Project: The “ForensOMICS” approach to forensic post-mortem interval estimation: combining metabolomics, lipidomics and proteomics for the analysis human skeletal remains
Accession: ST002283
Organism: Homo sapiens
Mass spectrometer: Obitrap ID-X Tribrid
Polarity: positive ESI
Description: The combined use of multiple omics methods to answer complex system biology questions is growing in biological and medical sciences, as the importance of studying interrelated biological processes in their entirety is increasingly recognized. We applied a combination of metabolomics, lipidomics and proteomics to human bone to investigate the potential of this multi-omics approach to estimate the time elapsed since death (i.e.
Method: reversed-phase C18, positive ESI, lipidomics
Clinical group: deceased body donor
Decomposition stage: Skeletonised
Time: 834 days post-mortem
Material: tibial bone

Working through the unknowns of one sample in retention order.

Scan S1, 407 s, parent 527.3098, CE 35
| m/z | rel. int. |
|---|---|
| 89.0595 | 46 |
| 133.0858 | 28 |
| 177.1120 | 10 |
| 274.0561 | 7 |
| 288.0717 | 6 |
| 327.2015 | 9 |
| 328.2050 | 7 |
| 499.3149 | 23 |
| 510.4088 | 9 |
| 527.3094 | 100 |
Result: Neutral losses: CO to 499.3149. Fragments with one fitting formula: 89.0595 C4H9O2+. The spectrum may be mixed.

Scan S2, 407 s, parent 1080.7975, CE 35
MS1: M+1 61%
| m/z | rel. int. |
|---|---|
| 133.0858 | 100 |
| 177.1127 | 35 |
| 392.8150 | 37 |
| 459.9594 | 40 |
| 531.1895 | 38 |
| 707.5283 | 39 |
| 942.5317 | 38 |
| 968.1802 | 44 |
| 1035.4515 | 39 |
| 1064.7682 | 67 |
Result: Unknown.

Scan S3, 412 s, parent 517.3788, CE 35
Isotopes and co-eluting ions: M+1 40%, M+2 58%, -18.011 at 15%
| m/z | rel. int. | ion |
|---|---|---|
| 120.0443 | 59 | C7H6NO+ |
| 158.0599 | 16 | C10H8NO+ |
| 200.1071 | 2 | C13H14NO+ |
| 247.0869 | 4 | C16H11N2O+ |
| 260.0944 | 3 |  |
| 354.2796 | 24 | C24H36NO+ |
| 382.2754 | 4 |  |
| 457.3231 | 7 |  |
| 475.3331 | 13 | C31H43N2O2+ loss of C3H6 |
| 517.3778 | 100 | C34H49N2O2+ (precursor) |
Result: Best ion formula, uncertain: C34H49N2O2+. Estimated probability 0.62.

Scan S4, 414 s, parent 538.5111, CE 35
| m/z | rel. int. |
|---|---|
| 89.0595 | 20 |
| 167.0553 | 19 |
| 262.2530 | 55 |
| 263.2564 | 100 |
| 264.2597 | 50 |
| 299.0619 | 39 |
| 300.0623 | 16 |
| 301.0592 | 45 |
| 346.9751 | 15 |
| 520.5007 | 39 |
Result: Best ion formula, uncertain: C34H66NO3+. The selected precursor is its M+2 isotope peak. The spectrum may be mixed.

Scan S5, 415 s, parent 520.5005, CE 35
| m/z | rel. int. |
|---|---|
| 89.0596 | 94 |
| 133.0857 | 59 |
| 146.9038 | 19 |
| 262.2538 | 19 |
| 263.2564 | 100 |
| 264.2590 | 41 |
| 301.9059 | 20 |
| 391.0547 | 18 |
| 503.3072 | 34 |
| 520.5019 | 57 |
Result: Ion formula C34H64NO2+; adduct and structure open. The selected precursor is its M+2 isotope peak.

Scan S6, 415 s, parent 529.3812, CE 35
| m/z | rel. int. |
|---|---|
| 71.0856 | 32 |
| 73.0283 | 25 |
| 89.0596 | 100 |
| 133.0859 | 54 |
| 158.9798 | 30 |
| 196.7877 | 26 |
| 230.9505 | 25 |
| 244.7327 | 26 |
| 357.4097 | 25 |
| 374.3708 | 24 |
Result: Fragments with one fitting formula: 89.0596 C4H9O2+, 73.0283 C3H5O2+, 71.0856 C5H11+.

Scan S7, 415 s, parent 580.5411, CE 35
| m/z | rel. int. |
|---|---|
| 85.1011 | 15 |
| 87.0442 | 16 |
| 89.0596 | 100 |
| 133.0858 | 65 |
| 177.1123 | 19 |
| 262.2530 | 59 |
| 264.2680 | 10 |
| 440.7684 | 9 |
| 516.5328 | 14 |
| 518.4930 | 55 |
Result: Fragments with one fitting formula: 89.0596 C4H9O2+, 87.0442 C4H7O2+, 85.1011 C6H13+. The spectrum may be mixed.

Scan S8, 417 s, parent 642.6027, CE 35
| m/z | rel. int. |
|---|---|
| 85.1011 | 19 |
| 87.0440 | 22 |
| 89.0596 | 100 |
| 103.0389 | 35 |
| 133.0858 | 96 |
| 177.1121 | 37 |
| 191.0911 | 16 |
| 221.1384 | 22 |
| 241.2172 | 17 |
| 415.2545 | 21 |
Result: Fragments with one fitting formula: 103.0389 C4H7O3+, 89.0596 C4H9O2+, 87.0440 C4H7O2+, 85.1011 C6H13+. The spectrum may be mixed.

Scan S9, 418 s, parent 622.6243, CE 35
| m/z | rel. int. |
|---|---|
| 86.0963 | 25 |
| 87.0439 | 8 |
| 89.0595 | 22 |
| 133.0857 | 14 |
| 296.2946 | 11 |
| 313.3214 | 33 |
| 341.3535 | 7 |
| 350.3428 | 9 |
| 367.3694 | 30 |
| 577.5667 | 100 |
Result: Neutral losses: C2H7N to 577.5667. Fragments with one fitting formula: 89.0595 C4H9O2+, 87.0439 C4H7O2+, 86.0963 C5H12N+. The spectrum may be mixed.

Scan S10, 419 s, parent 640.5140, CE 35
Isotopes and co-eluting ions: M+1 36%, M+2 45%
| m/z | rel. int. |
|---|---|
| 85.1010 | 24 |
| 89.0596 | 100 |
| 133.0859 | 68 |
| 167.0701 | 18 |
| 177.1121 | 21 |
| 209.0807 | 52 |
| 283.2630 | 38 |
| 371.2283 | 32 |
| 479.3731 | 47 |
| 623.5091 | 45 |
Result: Fragments with one fitting formula: 89.0596 C4H9O2+, 85.1010 C6H13+.

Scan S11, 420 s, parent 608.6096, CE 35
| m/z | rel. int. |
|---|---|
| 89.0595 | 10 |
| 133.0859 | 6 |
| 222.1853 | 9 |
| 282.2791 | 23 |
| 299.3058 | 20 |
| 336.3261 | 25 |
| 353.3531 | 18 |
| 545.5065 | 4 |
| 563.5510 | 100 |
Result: Neutral losses: C2H7N to 563.5510. Fragments with one fitting formula: 89.0595 C4H9O2+. Formula candidates: C38H78N3O2+ (66% of fragment height).

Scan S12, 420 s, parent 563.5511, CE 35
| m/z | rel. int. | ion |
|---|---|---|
| 73.0283 | 21 | C3H5O2+ |
| 89.0596 | 89 |  |
| 133.0859 | 64 |  |
| 177.1121 | 19 |  |
| 263.2564 | 21 |  |
| 282.2791 | 44 | C18H36NO+ |
| 299.3057 | 34 | C18H39N2O+ |
| 336.3261 | 41 | C22H42NO+ |
| 353.3535 | 33 | C22H45N2O+ |
| 563.5516 | 100 | C36H71N2O2+ (precursor) |
Result: Best ion formula, uncertain: C36H71N2O2+. Another ion of the same compound would help confirm this. Estimated probability 0.85. The spectrum may be mixed.

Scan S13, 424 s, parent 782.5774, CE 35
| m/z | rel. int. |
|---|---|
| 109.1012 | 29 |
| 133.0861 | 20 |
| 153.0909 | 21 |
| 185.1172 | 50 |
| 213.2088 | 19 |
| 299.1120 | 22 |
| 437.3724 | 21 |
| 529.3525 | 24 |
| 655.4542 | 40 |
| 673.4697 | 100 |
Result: Fragments with one fitting formula: 109.1012 C8H13+.

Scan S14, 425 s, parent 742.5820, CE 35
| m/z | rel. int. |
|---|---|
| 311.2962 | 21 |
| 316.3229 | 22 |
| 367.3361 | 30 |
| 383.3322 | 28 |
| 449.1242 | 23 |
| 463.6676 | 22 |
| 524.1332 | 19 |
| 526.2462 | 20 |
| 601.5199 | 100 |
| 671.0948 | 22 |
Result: No confident match or formula.

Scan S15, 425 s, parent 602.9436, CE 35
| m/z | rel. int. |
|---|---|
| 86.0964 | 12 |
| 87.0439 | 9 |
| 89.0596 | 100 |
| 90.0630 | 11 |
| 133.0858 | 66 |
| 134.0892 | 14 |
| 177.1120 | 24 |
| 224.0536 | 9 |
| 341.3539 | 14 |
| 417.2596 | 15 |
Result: Fragments with one fitting formula: 89.0596 C4H9O2+, 87.0439 C4H7O2+, 86.0964 C5H12N+. The spectrum may be mixed.
